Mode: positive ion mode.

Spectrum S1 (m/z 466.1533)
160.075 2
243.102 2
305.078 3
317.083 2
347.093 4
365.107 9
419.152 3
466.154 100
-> Candidate ion formulas, none certain: C22H28NO8S+, score 0.18. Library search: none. tR 0.6 min.

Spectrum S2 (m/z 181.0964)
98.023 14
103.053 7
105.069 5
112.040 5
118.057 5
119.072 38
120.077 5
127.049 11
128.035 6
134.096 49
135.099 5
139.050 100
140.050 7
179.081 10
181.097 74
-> Best ion formula, uncertain: C9H13N2O2+. A better scan would help confirm this. tR 0.6 min.
Peak assignments: m/z 181.097 C9H13N2O2+ (precursor) | m/z 139.050 C6H7N2O2+ (C3H6 lost) | m/z 127.049 C5H7N2O2+ (C4H6 lost) | m/z 112.040 C5H6NO2+ (C4H7N lost) | m/z 105.069 C8H9+ (CH4N2O2 lost) | m/z 103.053 C8H7+ (CH6N2O2 lost) | m/z 98.023 C4H4NO2+ (C5H9N lost)

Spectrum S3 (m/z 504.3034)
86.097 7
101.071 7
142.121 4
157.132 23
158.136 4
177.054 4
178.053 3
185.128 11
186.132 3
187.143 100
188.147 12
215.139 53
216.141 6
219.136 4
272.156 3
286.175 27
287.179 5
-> Ion C22H42N5O8+, likely [M+H]+ of C22H41N5O8; structure open. Likely class: Carboxylic acids and derivatives. A better scan would help confirm this. tR 3.3 min.
Peak assignments: m/z 286.175 C13H24N3O4+ | m/z 219.136 C14H19O2+ | m/z 215.139 C10H19N2O3+ | m/z 187.143 C9H19N2O2+ | m/z 185.128 C9H17N2O2+ | m/z 177.054 C10H9O3+ | m/z 157.132 C8H17N2O+ | m/z 101.071 C4H9N2O+ | m/z 86.097 C5H12N+

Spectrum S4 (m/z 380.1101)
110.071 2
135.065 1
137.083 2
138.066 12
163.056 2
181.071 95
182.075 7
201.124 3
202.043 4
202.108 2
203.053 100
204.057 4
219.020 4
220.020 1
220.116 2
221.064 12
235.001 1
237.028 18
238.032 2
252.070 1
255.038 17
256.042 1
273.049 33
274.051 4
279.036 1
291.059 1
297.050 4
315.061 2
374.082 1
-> Candidate ion formulas, none certain: C17H22N3O3S2+, score 0.29; C16H18N3O8+, score 0.26. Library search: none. tR 0.7 min.

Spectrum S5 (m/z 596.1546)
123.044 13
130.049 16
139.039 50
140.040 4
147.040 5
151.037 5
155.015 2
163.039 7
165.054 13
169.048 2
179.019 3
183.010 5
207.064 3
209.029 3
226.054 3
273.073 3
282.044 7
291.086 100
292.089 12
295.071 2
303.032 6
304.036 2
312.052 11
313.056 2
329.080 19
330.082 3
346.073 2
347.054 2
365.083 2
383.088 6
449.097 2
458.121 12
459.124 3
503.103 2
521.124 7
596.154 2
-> Best ion formula, uncertain: C25H30N3O12S+. tR 3.0 min.
Peak assignments: m/z 596.154 C25H30N3O12S+ (precursor) | m/z 521.124 C23H25N2O10S+ (C2H5NO2 lost) | m/z 183.010 C8H7O3S+ | m/z 165.054 C9H9O3+ | m/z 163.039 C9H7O3+ | m/z 151.037 C8H7O3+ | m/z 147.040 C4H7N2O4+ | m/z 139.039 C7H7O3+ | m/z 130.049 C5H8NO3+ | m/z 123.044 C7H7O2+

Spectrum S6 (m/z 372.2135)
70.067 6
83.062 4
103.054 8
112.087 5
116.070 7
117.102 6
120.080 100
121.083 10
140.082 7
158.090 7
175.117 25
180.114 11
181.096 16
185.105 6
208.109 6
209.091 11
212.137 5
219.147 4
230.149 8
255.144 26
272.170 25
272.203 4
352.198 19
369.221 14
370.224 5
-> Small ions: 120.080 C8H10N+, 117.102 C5H13N2O+, 116.070 C5H10NO2+, 103.054 C8H7+. Formula: undetermined. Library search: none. tR 3.0 min.

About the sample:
Source given for the study: food metagenome
Acquired on: maXis
Method: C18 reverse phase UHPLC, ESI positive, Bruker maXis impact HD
Extract: ethanol-water (9:1)
Material: beverage
Food category: beverage_nonalcoholic
Setting: liquid
Project: GFOP - Food - Beverage - Data set 1
Repository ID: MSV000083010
